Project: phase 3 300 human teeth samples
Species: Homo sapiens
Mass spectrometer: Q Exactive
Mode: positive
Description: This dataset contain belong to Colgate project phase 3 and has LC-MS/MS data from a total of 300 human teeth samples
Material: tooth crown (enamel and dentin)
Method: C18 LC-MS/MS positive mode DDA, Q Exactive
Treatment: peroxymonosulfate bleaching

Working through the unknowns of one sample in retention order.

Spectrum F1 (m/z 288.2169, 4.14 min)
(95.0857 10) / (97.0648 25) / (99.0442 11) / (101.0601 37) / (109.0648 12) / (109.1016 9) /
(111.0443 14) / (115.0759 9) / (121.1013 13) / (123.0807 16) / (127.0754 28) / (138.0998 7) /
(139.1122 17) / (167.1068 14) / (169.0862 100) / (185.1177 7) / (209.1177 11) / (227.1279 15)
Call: Likely formula C15H26O4 ([M+NH4]+, ion C15H30NO4+). Confidence 0.71.
Peaks: 185.1177: C10H17O3+ (C5H13NO lost) | 139.1122: C9H15O+ (C6H15NO3 lost) | 127.0754: C7H11O2+ (C8H19NO2 lost) | 121.1013: C9H13+ (C6H17NO4 lost) | 115.0759: C6H11O2+ (C9H19NO2 lost) | 111.0443: C6H7O2+ (C9H23NO2 lost) | 109.1016: C8H13+ (C7H17NO4 lost) | 109.0648: C7H9O+ (C8H21NO3 lost) | 101.0601: C5H9O2+ (C10H21NO2 lost) | 99.0442: C5H7O2+ (C10H23NO2 lost) | 97.0648: C6H9O+ (C9H21NO3 lost) | 95.0857: C7H11+ (C8H19NO4 lost)

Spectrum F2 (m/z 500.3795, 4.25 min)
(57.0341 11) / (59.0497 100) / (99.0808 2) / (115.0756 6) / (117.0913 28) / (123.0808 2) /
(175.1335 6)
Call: [M+NH4]+ of C24H50O9, probably PPG (8), CC(O)COC(C)COC(C)COC(C)COC(C)COC(C)COC(C)COC(C)CO. Likely class: Organooxygen compounds. Confidence 0.72.
Peaks: 175.1335: C9H19O3+ | 117.0913: C6H13O2+ | 115.0756: C6H11O2+ | 59.0497: C3H7O+ | 57.0341: C3H5O+
Ranked candidates for C24H50O9 [M+NH4]+: 0.72 PPG (8), CC(O)COC(C)COC(C)COC(C)COC(C)COC(C)COC(C)COC(C)CO | 0.06 CC(O)COC(C)COC(C)COC(C)COCC(C)OCC(C)OCC(C)OCC(C)O | 0.22 other

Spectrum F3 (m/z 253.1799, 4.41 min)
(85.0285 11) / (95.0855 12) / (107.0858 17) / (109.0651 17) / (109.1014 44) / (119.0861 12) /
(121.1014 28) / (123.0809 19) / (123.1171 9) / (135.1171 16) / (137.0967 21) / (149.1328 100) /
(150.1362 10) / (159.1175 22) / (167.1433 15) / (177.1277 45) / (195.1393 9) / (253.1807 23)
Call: Likely formula C15H24O3 ([M+H]+, ion C15H25O3+). Confidence 0.88.
Peaks: 253.1807: precursor | 195.1393: C12H19O2+ (C3H6O lost) | 177.1277: C12H17O+ (C3H8O2 lost) | 167.1433: C11H19O+ (C4H6O2 lost) | 159.1175: C12H15+ (C3H10O3 lost) | 149.1328: C11H17+ (C4H8O3 lost) | 137.0967: C9H13O+ (C6H12O2 lost) | 135.1171: C10H15+ (C5H10O3 lost) | 123.1171: C9H15+ (C6H10O3 lost) | 121.1014: C9H13+ (C6H12O3 lost) | 119.0861: C9H11+ (C6H14O3 lost) | 109.1014: C8H13+ (C7H12O3 lost) | 109.0651: C7H9O+ (C8H16O2 lost) | 107.0858: C8H11+ (C7H14O3 lost) | 95.0855: C7H11+ (C8H14O3 lost) | 85.0285: C4H5O2+ (C11H20O lost)
